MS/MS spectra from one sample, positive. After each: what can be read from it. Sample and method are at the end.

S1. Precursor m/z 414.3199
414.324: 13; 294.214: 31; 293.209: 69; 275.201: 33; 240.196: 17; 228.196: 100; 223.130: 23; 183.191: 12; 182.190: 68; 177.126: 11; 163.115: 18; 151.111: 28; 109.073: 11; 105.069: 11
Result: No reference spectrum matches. No formula scored well. Fragments with one fitting formula: 151.111 C10H15O+. Retention 304 s.

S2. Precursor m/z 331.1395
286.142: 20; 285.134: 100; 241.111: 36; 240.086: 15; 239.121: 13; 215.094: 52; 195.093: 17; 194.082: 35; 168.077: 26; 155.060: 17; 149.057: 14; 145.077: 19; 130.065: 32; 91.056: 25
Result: Ion C16H19N4O4+, likely [M+H]+ of C16H18N4O4; structure open. (p = 0.78). Retention 196 s.
Peak assignments: 130.065 = C9H8N+; 145.077 = C9H9N2+ (C7H10N2O4 lost); 149.057 = C7H7N3O+•; 155.060 = C10H7N2+ (C6H12N2O4 lost); 168.077 = C7H10N3O2+ (C9H9NO2 lost); 215.094 = C13H13NO2+•; 285.134 = C15H17N4O2+ (CH2O2 lost); 286.142 = C15H18N4O2+•

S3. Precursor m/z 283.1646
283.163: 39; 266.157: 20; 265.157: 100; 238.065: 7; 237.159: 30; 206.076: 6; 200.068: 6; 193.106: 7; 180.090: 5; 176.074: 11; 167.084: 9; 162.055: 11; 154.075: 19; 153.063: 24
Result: Tentative composition C14H23N2O4+. Retention 170 s.

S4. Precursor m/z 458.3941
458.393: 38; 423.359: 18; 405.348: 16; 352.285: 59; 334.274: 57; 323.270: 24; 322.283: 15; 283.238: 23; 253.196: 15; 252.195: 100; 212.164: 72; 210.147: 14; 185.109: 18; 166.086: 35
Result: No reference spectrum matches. Formula candidates: C25H52N3O4+, score 0.18. Fragments with one fitting formula: 166.086 C9H12NO2+. Retention 213 s.

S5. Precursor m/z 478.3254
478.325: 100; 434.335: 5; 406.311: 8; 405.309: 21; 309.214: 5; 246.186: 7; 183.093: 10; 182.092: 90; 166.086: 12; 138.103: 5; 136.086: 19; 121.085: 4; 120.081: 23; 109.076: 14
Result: Tentative composition C26H44N3O5+. This scan alone may not settle the call. (p = 0.68). Retention 280 s.
Peak assignments: 109.076 = C6H9N2+; 120.081 = C8H10N+; 138.103 = C7H12N3+; 166.086 = C9H12NO2+; 182.092 = C8H12N3O2+; 478.325 = C26H44N3O5+ (precursor)

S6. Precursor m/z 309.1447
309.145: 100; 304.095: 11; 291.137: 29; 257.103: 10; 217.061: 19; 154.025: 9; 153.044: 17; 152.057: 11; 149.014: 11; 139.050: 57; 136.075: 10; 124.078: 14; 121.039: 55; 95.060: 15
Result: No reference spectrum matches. No formula scored well. Fragments with one fitting formula: 139.050 C6H7N2O2+, 136.075 C8H10NO+. Retention 201 s.

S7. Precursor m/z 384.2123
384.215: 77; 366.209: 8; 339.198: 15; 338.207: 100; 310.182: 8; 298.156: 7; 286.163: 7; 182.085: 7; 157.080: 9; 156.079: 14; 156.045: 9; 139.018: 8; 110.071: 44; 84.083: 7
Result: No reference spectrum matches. Formula candidates: C18H30N3O6+, score 0.23. Mass differences fit CH2O2 to 338.207. Fragments with one fitting formula: 110.071 C5H8N3+. Retention 88 s.

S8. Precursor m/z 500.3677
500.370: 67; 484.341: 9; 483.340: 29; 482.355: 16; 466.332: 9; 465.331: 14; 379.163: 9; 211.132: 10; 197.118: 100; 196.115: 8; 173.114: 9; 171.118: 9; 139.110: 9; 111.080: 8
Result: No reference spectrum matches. No formula scored well. Mass differences fit H2O + NH3 to 465.331. Fragments with one fitting formula: 111.080 C7H11O+. Retention 241 s.

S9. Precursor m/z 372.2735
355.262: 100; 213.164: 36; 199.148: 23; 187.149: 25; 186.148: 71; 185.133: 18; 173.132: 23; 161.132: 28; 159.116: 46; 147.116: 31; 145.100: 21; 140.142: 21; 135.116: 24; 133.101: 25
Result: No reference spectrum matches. No formula scored well. Fragments with one fitting formula: 161.132 C12H17+, 159.116 C12H15+, 147.116 C11H15+, 133.101 C10H13+. Retention 288 s.

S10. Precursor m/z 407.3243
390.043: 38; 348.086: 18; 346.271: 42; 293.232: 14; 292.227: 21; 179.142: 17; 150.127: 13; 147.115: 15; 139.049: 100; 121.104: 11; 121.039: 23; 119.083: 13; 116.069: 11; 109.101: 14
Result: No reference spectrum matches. No formula scored well. Fragments with one fitting formula: 109.101 C8H13+. Retention 302 s.

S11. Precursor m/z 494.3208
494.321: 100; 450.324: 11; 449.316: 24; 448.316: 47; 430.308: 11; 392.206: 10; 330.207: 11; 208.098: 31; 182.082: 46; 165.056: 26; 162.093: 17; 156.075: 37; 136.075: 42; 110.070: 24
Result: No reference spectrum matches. No formula scored well. Mass differences fit CH2O2 to 448.316. Retention 277 s.

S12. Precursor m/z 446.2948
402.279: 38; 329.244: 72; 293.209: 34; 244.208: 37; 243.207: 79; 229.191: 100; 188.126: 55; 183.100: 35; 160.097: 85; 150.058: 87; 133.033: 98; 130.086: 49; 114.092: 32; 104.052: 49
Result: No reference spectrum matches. No formula scored well. Fragments with one fitting formula: 160.097 C7H14NO3+, 130.086 C6H12NO2+, 114.092 C6H12NO+. Retention 259 s.

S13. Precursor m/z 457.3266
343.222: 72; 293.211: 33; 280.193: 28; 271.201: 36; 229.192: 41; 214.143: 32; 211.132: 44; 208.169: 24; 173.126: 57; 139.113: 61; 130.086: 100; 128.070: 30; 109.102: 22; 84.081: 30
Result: Tentative composition C24H45N2O6+. (p = 0.54). Retention 244 s.
Peak assignments: 84.081 = C5H10N+; 109.102 = C8H13+; 128.070 = C6H10NO2+; 130.086 = C6H12NO2+; 208.169 = C13H22NO+; 211.132 = C12H19O3+; 214.143 = C11H20NO3+; 271.201 = C14H27N2O3+ (C10H18O3 lost); 293.211 = C18H29O3+ (C6H16N2O3 lost); 343.222 = C17H31N2O5+ (C7H14O lost)
Possible structures for C24H44N2O6 [M+H]+ (probability): CCCCCCCCCCCC(=O)NCCCCC(NC(=O)CCCCC(=O)O)C(=O)O: 0.23; other: 0.77

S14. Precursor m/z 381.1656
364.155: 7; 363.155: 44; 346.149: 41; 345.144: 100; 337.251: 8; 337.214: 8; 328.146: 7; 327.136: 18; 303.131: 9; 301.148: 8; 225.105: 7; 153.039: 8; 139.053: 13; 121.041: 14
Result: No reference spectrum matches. No formula scored well. Mass differences fit H2O to 363.155, 2 H2O to 345.144. Retention 193 s.

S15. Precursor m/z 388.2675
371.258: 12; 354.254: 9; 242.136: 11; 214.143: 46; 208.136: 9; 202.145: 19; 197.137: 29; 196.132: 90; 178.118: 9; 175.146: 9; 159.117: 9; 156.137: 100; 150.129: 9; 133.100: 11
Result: Tentative composition C20H38NO6+. This scan alone may not settle the call. Retention 274 s.

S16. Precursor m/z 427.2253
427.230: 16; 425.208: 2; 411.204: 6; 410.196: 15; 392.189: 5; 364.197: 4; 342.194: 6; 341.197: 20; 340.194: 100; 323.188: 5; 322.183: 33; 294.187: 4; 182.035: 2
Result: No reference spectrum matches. Formula candidates: C21H35N2O5S+, score 0.83. If right, neutral C21H34N2O5S, [M+H]+. Under C21H35N2O5S+: fragment formulas: 392.189 C21H30NO4S+, 340.194 C18H30NO3S+, 322.183 C18H28NO2S+, 294.187 C17H28NOS+. Retention 213 s.

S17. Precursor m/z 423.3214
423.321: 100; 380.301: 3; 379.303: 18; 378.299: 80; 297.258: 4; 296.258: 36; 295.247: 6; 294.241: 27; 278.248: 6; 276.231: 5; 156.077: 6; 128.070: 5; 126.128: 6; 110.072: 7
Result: Tentative composition C24H43N2O4+. (p = 0.86). Retention 258 s.
Peak assignments: 126.128 = C8H16N+; 128.070 = C6H10NO2+; 276.231 = C18H30NO+ (C6H13NO3 lost); 278.248 = C18H32NO+ (C6H11NO3 lost); 296.258 = C18H34NO2+ (C6H9NO2 lost); 297.258 = C22H33+ (C2H10N2O4 lost); 378.299 = C23H40NO3+ (CH3NO lost); 423.321 = C24H43N2O4+ (precursor)

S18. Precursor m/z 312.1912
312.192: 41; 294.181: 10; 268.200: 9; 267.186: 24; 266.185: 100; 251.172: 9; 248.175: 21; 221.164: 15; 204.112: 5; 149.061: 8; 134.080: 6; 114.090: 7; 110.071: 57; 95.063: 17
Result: Ion C15H26N3O4+, likely [M+H]+ of C15H25N3O4; structure open. (p = 0.89). Retention 96 s.
Peak assignments: 110.071 = C5H8N3+; 134.080 = C5H12NO3+ (C10H14N2O lost); 221.164 = C13H21N2O+ (C2H5NO3 lost); 248.175 = C14H22N3O+ (CH2O2 + H2O lost); 266.185 = C14H24N3O2+ (CH2O2 lost); 294.181 = C15H24N3O3+ (H2O lost); 312.192 = C15H26N3O4+ (precursor)
Possible structures for C15H25N3O4 [M+H]+ (probability): O=C(CCCCCCCCO)NC(Cc1cnc[nH]1)C(=O)O (in silico): 0.09; CCCCCC1OC(O)CC1n1cnc(CC(N)C(=O)O)c1: 0.09; CC(O)CCCCCCC(=O)NC(Cc1cnc[nH]1)C(=O)O (in silico): 0.03; other: 0.79

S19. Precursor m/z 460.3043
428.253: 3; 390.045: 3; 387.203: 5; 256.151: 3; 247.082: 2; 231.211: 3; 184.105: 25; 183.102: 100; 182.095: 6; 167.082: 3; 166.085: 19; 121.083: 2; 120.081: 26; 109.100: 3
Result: Tentative composition C27H42NO5+. (p = 0.54). Retention 307 s.
Peak assignments: 120.081 = C8H10N+; 182.095 = C13H12N+; 183.102 = C10H15O3+

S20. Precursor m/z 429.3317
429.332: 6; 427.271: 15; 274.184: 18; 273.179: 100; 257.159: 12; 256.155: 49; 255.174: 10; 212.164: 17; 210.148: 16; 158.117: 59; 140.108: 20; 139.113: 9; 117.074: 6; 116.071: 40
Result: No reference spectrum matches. No formula scored well. Fragments with one fitting formula: 158.117 C8H16NO2+, 116.071 C5H10NO2+. Retention 270 s.

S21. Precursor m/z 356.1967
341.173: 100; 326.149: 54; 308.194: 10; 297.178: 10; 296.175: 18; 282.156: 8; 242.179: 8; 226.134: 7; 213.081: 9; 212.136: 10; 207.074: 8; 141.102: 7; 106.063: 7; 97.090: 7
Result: Tentative composition C20H26N3O3+. (p = 0.53). Retention 100 s.
Peak assignments: 141.102 = C7H13N2O+; 226.134 = C14H16N3+ (C6H10O3 lost); 296.175 = C18H22N3O+ (C2H4O2 lost); 326.149 = C18H20N3O3+ (C2H6 lost); 341.173 = C19H23N3O3+•

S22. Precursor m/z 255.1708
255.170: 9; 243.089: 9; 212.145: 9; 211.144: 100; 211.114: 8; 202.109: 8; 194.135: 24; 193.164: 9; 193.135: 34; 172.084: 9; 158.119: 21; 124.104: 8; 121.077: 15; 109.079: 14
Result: Tentative composition C13H23N2O3+. This scan alone may not settle the call. Retention 167 s.

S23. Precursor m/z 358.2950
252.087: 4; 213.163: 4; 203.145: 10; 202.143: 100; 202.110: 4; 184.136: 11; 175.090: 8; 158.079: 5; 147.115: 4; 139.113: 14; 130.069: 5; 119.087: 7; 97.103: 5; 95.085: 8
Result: Tentative composition C20H40NO4+. (p = 0.80). Retention 296 s.
Peak assignments: 95.085 = C7H11+; 202.143 = C10H20NO3+ (C10H20O lost)

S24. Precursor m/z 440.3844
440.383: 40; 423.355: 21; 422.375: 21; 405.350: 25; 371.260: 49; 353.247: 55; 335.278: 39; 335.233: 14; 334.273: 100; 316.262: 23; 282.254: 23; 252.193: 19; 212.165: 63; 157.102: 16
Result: Tentative composition C25H50N3O3+. Much of the strong signal is not assigned to this ion. Retention 255 s.

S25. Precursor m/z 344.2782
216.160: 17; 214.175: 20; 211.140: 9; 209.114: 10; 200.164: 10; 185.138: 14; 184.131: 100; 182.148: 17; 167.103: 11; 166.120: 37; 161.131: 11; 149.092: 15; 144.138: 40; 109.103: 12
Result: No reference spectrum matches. No formula scored well. Fragments with one fitting formula: 144.138 C8H18NO+. Retention 296 s.

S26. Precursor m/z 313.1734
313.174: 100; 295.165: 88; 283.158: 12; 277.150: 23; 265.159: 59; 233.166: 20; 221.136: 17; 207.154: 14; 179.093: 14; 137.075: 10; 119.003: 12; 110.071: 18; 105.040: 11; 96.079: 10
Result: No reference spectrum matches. No formula scored well. Fragments with one fitting formula: 110.071 C5H8N3+. Retention 158 s.

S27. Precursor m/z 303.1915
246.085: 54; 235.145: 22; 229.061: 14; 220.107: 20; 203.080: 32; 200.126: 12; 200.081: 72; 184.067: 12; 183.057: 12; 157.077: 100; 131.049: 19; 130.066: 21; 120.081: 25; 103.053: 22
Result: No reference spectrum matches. No formula scored well. Retention 59 s.

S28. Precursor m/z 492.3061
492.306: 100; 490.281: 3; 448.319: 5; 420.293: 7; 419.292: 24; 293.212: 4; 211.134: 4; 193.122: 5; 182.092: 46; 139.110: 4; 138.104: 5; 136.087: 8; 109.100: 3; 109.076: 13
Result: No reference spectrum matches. Formula candidates: C26H42N3O6+, score 0.18. Fragments with one fitting formula: 136.087 C7H10N3+, 109.076 C6H9N2+. Retention 257 s.

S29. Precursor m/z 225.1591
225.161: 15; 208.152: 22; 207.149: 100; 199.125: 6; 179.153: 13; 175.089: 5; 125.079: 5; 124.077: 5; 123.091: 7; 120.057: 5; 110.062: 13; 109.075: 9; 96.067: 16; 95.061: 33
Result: Ion C12H21N2O2+, likely [M+H]+ of C12H20N2O2; structure open. (p = 0.76). Retention 179 s.
Peak assignments: 95.061 = C5H7N2+ (C7H14O2 lost); 109.075 = C6H9N2+ (C6H12O2 lost); 123.091 = C7H11N2+ (C5H10O2 lost); 207.149 = C12H19N2O+ (H2O lost); 225.161 = C12H21N2O2+ (precursor)

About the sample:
Organism or sample type: Mus musculus
Acquired on: impact
Run details: material: caecum tissue; health: healthy; method: C18 RP-UHPLC, Bruker Maxis Impact, positive ESI; extract: methanol-water (1:1)
Title: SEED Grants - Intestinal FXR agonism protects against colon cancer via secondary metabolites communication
Tags: SEED Grants, Mouse, GNPS, Metabolomics
